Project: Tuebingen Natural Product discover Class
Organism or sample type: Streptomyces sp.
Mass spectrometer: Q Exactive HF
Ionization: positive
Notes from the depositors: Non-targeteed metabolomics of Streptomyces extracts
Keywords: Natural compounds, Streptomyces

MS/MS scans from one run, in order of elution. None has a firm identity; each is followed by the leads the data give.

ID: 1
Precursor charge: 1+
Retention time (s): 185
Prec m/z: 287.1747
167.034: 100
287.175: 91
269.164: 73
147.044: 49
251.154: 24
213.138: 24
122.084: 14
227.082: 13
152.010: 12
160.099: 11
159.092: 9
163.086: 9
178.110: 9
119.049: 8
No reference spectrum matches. No confident formula. Neutral losses: H2O to 269.164, 2 H2O to 251.154. Small ions: 163.086 C9H11N2O+, 159.092 C10H11N2+.

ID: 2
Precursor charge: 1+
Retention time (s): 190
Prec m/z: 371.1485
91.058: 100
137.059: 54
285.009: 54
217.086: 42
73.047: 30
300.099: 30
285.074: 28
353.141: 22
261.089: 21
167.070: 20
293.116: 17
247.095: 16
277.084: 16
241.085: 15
Ion formula probably C21H23O6+.

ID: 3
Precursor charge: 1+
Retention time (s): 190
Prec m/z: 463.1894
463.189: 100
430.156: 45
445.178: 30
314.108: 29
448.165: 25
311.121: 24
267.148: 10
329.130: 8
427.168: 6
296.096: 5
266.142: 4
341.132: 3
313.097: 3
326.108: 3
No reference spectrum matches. No confident formula. Neutral losses: H2O to 445.178, 2 H2O to 427.168.

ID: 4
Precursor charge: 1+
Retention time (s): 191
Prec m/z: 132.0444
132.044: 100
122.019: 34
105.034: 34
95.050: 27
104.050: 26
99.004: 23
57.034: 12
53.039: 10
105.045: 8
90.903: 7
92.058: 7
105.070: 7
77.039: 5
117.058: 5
C8H6NO+; most likely C8H5NO as [M+H]+. No structure assigned.

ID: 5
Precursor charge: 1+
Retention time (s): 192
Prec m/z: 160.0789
160.079: 100 (C7H14NOS+ (precursor))
57.071: 82 (C4H9+ loss of C3H5NOS)
86.097: 44 (C5H12N+ loss of C2H2OS)
85.065: 34 (C5H9O+ loss of C2H5NS)
114.091: 3 (C6H12NO+ loss of CH2S)
Ion formula probably C7H14NOS+.

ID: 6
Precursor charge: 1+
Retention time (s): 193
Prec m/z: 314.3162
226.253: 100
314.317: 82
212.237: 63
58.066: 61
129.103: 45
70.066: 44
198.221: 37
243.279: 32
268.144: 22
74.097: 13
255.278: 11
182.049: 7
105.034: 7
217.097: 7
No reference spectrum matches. No confident formula. Small ions: 129.103 C6H13N2O+, 74.097 C4H12N+.

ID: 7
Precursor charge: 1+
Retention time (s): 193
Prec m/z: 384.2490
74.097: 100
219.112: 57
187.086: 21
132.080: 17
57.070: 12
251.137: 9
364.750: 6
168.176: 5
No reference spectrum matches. Candidate ion formulas, none certain: C19H34N3O5+ (score 0.21, explains 47%). Small ions: 132.080 C9H10N+, 74.097 C4H12N+, 57.070 C4H9+.

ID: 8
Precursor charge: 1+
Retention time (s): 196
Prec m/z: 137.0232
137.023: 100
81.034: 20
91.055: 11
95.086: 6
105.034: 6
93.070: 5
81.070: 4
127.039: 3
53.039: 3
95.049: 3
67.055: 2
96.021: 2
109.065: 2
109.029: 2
The ion is C7H5O3+.

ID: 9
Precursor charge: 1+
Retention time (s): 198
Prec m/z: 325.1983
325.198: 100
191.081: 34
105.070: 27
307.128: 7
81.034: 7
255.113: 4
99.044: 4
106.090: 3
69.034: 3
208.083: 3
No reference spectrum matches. No confident formula. Small ions: 105.070 C8H9+, 99.044 C5H7O2+, 81.034 C5H5O+.

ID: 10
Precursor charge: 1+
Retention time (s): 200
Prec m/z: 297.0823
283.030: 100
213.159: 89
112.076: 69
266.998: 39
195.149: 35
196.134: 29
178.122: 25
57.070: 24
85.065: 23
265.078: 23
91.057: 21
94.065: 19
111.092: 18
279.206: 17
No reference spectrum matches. No confident formula. Small ions: 112.076 C6H10NO+, 111.092 C6H11N2+, 94.065 C6H8N+, 85.065 C5H9O+.

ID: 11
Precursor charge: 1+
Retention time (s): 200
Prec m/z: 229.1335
229.133: 100 (C14H17N2O+ (precursor))
214.110: 13 (C13H14N2O+•)
135.092: 11 (C8H11N2+ loss of C6H6O)
213.102: 11 (C13H13N2O+ loss of CH4)
122.084: 2 (C7H10N2+•)
211.088: 2
123.092: 1 (C7H11N2+ loss of C7H6O)
222.015: 1
181.097: 1
214.088: 1
197.107: 1 (C13H13N2+ loss of CH4O)
105.070: 1 (C8H9+ loss of C6H8N2O)
82.066: 1 (C5H8N+ loss of C9H9NO)
199.086: 1 (C12H11N2O+ loss of C2H6)
Ion formula probably C14H17N2O+. The call may need more than this one scan.

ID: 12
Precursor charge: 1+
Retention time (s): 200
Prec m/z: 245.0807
199.075: 100 (C13H11O2+ loss of CH2O2)
135.044: 47 (C8H7O2+ loss of C6H6O2)
107.049: 37 (C7H7O+ loss of C7H6O3)
123.044: 35 (C7H7O2+ loss of C7H6O2)
151.039: 18 (C8H7O3+ loss of C6H6O)
227.070: 15 (C14H11O3+ loss of H2O)
245.080: 12 (C14H13O4+ (precursor))
120.081: 3
181.064: 3
Tentatively O=C(Cc1ccc(O)cc1)c1ccc(O)cc1O or a related isomer (C14H12O4, [M+H]+).
Structure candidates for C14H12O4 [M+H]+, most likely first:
- O=C(Cc1ccc(O)cc1)c1ccc(O)cc1O (41%)
- 1-(2,6-dihydroxyphenyl)-2-(4-hydroxyphenyl)ethanone, O=C(Cc1ccc(O)cc1)c1c(O)cccc1O (4%)
- other (55%)

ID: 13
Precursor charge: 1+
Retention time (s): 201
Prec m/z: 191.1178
191.118: 100 (C11H15N2O+ (precursor))
148.063: 12 (C8H8N2O+•)
135.055: 12 (C7H7N2O+ loss of C4H8)
173.133: 6
121.101: 5 (C9H13+ loss of C2H2N2O)
167.978: 4
135.080: 4 (C9H11O+ loss of C2H4N2)
109.101: 4 (C8H13+ loss of C3H2N2O)
135.117: 4 (C10H15+ loss of CN2O)
107.086: 4 (C8H11+ loss of C3H4N2O)
139.982: 4
116.966: 3
57.070: 3 (C4H9+ loss of C7H6N2O)
95.086: 3 (C7H11+ loss of C4H4N2O)
C11H15N2O+; most likely C11H14N2O as [M+H]+. No structure assigned.

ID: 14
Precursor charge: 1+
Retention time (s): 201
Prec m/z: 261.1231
261.124: 100 (C14H17N2O3+ (precursor))
120.081: 77 (C8H10N+ loss of C6H7NO3)
86.097: 30 (C5H12N+ loss of C9H5NO3)
215.081: 22 (C12H11N2O2+ loss of C2H6O)
231.077: 21 (C12H11N2O3+ loss of C2H6)
188.142: 19
200.094: 15 (C12H12N2O+•)
246.100: 14 (C13H14N2O3+•)
228.089: 12 (C13H12N2O2+•)
233.164: 10
216.139: 10
245.092: 9 (C13H13N2O3+ loss of CH4)
70.066: 8 (C4H8N+ loss of C10H9NO3)
136.076: 6 (C8H10NO+ loss of C6H7NO2)
Tentatively cyclo(tyrosyl-prolyl), O=C1NC(Cc2ccc(O)cc2)C(=O)N2CCCC12 or a related isomer (C14H16N2O3, [M+H]+). Class: Carboxylic acids and derivatives.
Structure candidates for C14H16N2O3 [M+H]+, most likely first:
- cyclo(tyrosyl-prolyl), O=C1NC(Cc2ccc(O)cc2)C(=O)N2CCCC12 (63%)
- cyclo(-L-Phe-D-6-Hyp), O=C1C(Cc2ccccc2)N=C(O)C2(O)CCCN12 (17%)
- cyclo(Phe-4-Hyp), O=C1C(Cc2ccccc2)N=C(O)C2CC(O)CN12 (5%)
- O=C1NC2CCCN(C2=O)C1Cc1ccc(O)cc1 (4%)
- 3S-hydroxylcyclo(S-Pro-S-Phe), O=C1NC(Cc2ccccc2)C(=O)N2C(O)CCC12 (4%)
- other (7%)

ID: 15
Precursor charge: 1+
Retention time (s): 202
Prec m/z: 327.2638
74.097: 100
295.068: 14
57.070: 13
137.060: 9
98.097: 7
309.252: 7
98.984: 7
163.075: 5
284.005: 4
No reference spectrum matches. No confident formula. Small ions: 98.097 C6H12N+.

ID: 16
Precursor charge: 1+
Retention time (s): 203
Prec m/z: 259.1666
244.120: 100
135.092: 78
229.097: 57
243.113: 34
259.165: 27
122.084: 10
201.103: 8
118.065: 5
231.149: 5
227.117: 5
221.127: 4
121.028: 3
The ion is C15H24NaO2+. This ion alone may not settle the call.

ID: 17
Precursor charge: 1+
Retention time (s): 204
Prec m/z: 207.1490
207.150: 100 (C12H19N2O+ (precursor))
178.110: 23 (C10H14N2O+•)
179.059: 12
151.087: 9 (C8H11N2O+ loss of C4H8)
147.116: 9 (C11H15+ loss of CH4N2O)
133.101: 9 (C10H13+ loss of C2H6N2O)
189.165: 7
81.071: 7 (C6H9+ loss of C6H10N2O)
105.070: 7 (C8H9+ loss of C4H10N2O)
107.086: 6 (C8H11+ loss of C4H8N2O)
123.117: 6 (C9H15+ loss of C3H4N2O)
189.128: 6
163.087: 5 (C9H11N2O+ loss of C3H8)
119.086: 5 (C9H11+ loss of C3H8N2O)
Ion formula probably C12H19N2O+.

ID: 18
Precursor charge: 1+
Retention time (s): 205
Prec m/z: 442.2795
126.055: 100 (C6H8NO2+)
204.086: 55 (C8H14NO5+)
84.045: 26 (C4H6NO+)
138.055: 13 (C7H8NO2+)
74.097: 9 (C4H12N+)
168.066: 9 (C8H10NO3+)
285.981: 7
126.162: 6
144.065: 6 (C6H10NO3+)
54.955: 6
61.957: 6
147.117: 5 (C11H15+)
54.995: 5
C23H40NO7+; most likely C23H39NO7 as [M+H]+. No structure assigned.
Structure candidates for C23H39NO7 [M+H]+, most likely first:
- Trichoacorside A, CC(=O)NC1C(OCC2=CCC3(CC2)C(C)CC(O)C3C(C)C)OC(CO)C(O)C1O (7%)
- Brasilane D, CC(=O)NC1C(OCC(CO)=C2CC(C)(C)CC3C(C)CCC23)OC(CO)C(O)C1O (3%)
- other (90%)

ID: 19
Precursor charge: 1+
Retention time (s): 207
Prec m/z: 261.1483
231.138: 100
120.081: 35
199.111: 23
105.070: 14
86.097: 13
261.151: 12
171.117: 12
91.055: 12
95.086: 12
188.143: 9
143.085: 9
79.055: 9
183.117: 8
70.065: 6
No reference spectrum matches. No confident formula. Neutral losses: CH2O to 231.138. Small ions: 171.117 C13H15+, 143.085 C11H11+, 105.070 C8H9+, 95.086 C7H11+, 91.055 C7H7+, 86.097 C5H12N+, 79.055 C6H7+, 70.065 C4H8N+.

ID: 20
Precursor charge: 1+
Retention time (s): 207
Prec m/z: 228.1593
210.091: 100
228.159: 79 (C12H22NO3+ (precursor))
57.071: 57 (C4H9+ loss of C8H13NO3)
86.097: 45 (C5H12N+ loss of C7H10O3)
154.086: 35 (C8H12NO2+ loss of C4H10O)
172.096: 32 (C8H14NO3+ loss of C4H8)
141.091: 31 (C8H13O2+ loss of C4H9NO)
182.096: 26
182.154: 19 (C11H20NO+ loss of CH2O2)
126.091: 11 (C7H12NO+ loss of C5H10O2)
200.165: 11 (C11H22NO2+ loss of CO)
144.102: 10 (C7H14NO2+ loss of C5H8O)
165.070: 7
71.086: 6 (C5H11+ loss of C7H11NO3)
The ion is C12H22NO3+.

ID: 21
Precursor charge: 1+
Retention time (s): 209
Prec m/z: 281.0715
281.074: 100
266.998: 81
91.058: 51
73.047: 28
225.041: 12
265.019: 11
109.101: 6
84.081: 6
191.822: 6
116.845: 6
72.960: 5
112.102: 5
Reads as siloxane background ion.

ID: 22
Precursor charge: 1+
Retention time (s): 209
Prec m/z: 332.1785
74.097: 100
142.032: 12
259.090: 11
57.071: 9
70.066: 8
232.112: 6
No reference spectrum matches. Candidate ion formulas, none certain: C18H26N3OS+ (score 0.80, explains 57%). Top candidate: [M+H]+ of C18H25N3OS. Assuming C18H26N3OS+: fragment formulas: 259.090 C14H15N2OS+, 142.032 C6H8NOS+, 74.097 C4H12N+, 70.066 C4H8N+, 57.071 C4H9+.

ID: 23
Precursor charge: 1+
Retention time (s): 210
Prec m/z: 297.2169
213.159: 100 (C11H21N2O2+ loss of C5H8O)
283.030: 81
112.076: 75 (C6H10NO+ loss of C10H19NO2)
196.133: 34 (C11H18NO2+ loss of C5H11NO)
178.122: 33 (C11H16NO+ loss of C5H13NO2)
266.999: 32
57.071: 32 (C4H9+)
195.149: 31 (C11H19N2O+ loss of C5H10O2)
91.058: 31
94.065: 27 (C6H8N+)
85.065: 25 (C5H9O+)
111.092: 21 (C6H11N2+ loss of C10H18O3)
279.206: 20 (C16H27N2O2+ loss of H2O)
185.128: 20 (C9H17N2O2+ loss of C7H12O)
Ion formula probably C16H29N2O3+.

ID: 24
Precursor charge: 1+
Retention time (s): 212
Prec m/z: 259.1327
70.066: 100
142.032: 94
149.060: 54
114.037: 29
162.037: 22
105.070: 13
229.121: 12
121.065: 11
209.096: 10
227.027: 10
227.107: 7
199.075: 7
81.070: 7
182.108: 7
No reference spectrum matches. No confident formula. Small ions: 121.065 C8H9O+, 105.070 C8H9+, 81.070 C6H9+.

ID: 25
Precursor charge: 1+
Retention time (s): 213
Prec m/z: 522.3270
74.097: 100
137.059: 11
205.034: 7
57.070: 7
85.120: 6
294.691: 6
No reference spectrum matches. No confident formula. Small ions: 74.097 C4H12N+, 57.070 C4H9+.

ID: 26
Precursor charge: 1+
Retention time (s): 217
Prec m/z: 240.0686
240.068: 100 (C11H14NO3S+ (precursor))
194.027: 30 (C9H8NO2S+ loss of C2H6O)
210.022: 22 (C9H8NO3S+ loss of C2H6)
179.040: 20 (C9H9NOS+•)
225.045: 11 (C10H11NO3S+•)
207.035: 11 (C10H9NO2S+•)
224.037: 9 (C10H10NO3S+ loss of CH4)
219.120: 5
196.042: 5 (C9H10NO2S+ loss of C2H4O)
225.009: 2
194.047: 2
178.031: 1
158.154: 1
206.026: 1
C11H14NO3S+; most likely C11H13NO3S as [M+H]+. No structure assigned.
Structure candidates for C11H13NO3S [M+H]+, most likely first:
- 5,6,7-trimethoxy-2-methyl-1,3-benzothiazole, COc1cc2nc(C)sc2c(OC)c1OC (36%)
- other (64%)

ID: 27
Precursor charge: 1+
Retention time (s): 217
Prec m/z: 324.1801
74.097: 100 (C4H12N+)
256.107: 26
174.054: 16 (C10H8NO2+ loss of C7H18O3)
69.070: 11 (C5H9+)
268.105: 10
121.065: 8 (C8H9O+)
301.059: 8
57.070: 8 (C4H9+)
185.071: 7
174.908: 7
212.024: 5
Ion formula probably C17H26NO5+.

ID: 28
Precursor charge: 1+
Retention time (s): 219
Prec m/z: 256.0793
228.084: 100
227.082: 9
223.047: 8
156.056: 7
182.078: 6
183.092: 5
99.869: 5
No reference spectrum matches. No confident formula. Neutral losses: CO to 228.084. Small ions: 156.056 C9H6N3+.

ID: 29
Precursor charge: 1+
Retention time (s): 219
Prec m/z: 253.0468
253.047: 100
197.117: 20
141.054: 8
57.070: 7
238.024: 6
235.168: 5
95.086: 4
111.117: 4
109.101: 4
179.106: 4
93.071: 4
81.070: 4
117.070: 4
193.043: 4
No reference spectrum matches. No confident formula. Small ions: 141.054 C7H9O3+, 117.070 C9H9+, 95.086 C7H11+, 81.070 C6H9+.
